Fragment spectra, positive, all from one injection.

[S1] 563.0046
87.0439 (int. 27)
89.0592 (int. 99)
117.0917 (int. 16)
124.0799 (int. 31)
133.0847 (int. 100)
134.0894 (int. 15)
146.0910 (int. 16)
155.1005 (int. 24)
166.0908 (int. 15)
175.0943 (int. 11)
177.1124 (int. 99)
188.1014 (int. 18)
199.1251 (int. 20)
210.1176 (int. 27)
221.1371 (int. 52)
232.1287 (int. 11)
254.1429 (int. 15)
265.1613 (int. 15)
Fragments with one fitting formula: 117.0917 C6H13O2+, 89.0592 C4H9O2+, 87.0439 C4H7O2+. Possible markers: 89.0592 (polyethylene glycol unit). Retention time: 232 s.

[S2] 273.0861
120.0455 (int. 7)
156.0685 (int. 11) <C10H8N2+•>
171.0911 (int. 17) <C11H11N2+>
184.0625 (int. 8)
185.0729 (int. 7)
187.0869 (int. 6) <C11H11N2O+ (loss of C3H2O3)>
199.0866 (int. 5) <C12H11N2O+ (loss of C2H2O3)>
211.0523 (int. 4)
227.0791 (int. 29)
255.0752 (int. 100) <C14H11N2O3+ (loss of H2O)>
256.0771 (int. 23)
271.1469 (int. 7)
273.0874 (int. 84) <C14H13N2O4+ precursor>
Likely formula C14H12N2O4 ([M+H]+, ion C14H13N2O4+). Retention time: 234 s.

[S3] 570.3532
87.0451 (int. 34)
89.0597 (int. 76)
102.0669 (int. 39)
115.0751 (int. 9) <C6H11O2+>
117.0919 (int. 16)
124.0802 (int. 23)
133.0852 (int. 100)
134.0910 (int. 10)
146.0932 (int. 10)
155.0985 (int. 16)
175.0949 (int. 10)
177.1112 (int. 67)
188.1072 (int. 24) <C12H14NO+>
199.1251 (int. 30)
221.1415 (int. 19) <C13H19NO2+•>
232.1283 (int. 9)
243.1548 (int. 21)
283.1720 (int. 10)
Best ion formula, uncertain: C30H53NO7P+. A better scan would help confirm this. Retention time: 234 s.

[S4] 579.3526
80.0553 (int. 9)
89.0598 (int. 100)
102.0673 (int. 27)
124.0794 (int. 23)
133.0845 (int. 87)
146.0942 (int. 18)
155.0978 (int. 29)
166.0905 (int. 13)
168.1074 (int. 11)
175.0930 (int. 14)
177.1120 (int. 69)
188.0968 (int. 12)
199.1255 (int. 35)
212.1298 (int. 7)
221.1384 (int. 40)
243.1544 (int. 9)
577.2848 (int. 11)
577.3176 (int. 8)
Best ion formula, uncertain: C32H51O9+. A better scan would help confirm this. Retention time: 235 s.

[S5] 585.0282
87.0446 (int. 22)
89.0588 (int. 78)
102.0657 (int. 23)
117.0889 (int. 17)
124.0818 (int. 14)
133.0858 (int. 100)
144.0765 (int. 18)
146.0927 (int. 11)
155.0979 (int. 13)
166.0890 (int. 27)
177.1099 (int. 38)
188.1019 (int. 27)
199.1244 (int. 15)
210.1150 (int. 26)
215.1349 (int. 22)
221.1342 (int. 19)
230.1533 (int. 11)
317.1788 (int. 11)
Fragments with one fitting formula: 102.0657 C3H8N3O+, 89.0588 C4H9O2+, 87.0446 C4H7O2+. Possible markers: 89.0588 (polyethylene glycol unit). Retention time: 235 s.

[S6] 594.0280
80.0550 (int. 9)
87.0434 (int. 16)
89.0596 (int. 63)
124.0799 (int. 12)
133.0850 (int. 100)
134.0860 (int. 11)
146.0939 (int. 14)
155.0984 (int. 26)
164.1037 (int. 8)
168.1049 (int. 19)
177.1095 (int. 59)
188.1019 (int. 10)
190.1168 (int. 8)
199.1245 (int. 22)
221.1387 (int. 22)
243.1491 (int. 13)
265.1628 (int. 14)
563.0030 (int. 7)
Fragments with one fitting formula: 89.0596 C4H9O2+, 87.0434 C4H7O2+. Possible markers: 89.0596 (polyethylene glycol unit). Retention time: 236 s.

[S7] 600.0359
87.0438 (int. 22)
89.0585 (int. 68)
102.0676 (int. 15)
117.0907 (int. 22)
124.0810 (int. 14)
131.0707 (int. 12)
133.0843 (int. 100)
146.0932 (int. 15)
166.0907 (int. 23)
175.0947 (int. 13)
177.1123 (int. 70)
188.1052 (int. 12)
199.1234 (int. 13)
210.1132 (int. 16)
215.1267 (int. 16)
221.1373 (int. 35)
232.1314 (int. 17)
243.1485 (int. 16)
Fragments with one fitting formula: 131.0707 C6H11O3+, 87.0438 C4H7O2+. Retention time: 236 s.

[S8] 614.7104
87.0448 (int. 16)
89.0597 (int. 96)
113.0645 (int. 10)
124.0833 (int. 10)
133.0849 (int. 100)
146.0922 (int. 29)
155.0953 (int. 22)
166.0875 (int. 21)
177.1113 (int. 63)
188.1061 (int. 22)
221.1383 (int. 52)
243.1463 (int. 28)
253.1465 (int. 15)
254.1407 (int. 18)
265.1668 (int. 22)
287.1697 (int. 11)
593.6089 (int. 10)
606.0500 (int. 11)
Fragments with one fitting formula: 89.0597 C4H9O2+, 87.0448 C4H7O2+. Possible markers: 89.0597 (polyethylene glycol unit). Retention time: 237 s.

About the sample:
Source: Homo sapiens
MS platform: maXis impact HD
Study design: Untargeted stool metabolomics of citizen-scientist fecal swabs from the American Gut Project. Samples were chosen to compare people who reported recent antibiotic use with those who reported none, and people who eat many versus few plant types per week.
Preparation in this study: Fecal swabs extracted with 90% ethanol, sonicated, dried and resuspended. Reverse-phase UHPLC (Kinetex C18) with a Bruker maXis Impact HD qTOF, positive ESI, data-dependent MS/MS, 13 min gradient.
Material: stool (fecal swab)
Extract: 90% ethanol-water
Method: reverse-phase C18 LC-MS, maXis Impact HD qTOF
Dataset: American Gut Phase 1 - Metabolomics
